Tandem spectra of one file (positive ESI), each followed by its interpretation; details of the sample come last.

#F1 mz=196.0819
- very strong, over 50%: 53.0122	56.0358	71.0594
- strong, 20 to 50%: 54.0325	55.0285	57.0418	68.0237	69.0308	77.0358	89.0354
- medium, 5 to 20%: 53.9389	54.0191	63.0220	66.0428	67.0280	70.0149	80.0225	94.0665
Tentative formulas, best first: C7H10N5O2+ (76% of fragment height). The first would be C7H9N5O2 as [M+H]+. Assuming C7H10N5O2+: fragment formulas: 71.0594 C3H7N2+, 53.0122 C2HN2+. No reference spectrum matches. RT 0.6 min.

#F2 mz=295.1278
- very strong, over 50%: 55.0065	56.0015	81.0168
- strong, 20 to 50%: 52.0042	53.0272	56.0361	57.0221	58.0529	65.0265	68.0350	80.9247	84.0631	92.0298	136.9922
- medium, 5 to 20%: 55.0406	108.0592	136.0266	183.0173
Ion formula probably C14H19N2O5+. Another ion of the same compound would help confirm this. RT 0.8 min.

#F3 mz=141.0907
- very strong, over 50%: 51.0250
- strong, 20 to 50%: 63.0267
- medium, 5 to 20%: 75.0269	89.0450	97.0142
Ion formula probably C8H13O2+. Much of the strong signal is not assigned to this ion. RT 1.2 min.

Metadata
Source: Antarctic bacteria
Instrument: Agilent QTOF
Run details: treatment: lipopolysaccharide (LPS); medium: YES
Project: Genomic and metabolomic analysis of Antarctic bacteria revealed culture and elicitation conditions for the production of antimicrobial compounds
Keywords: Metabolome, Antarctic, Bacteria
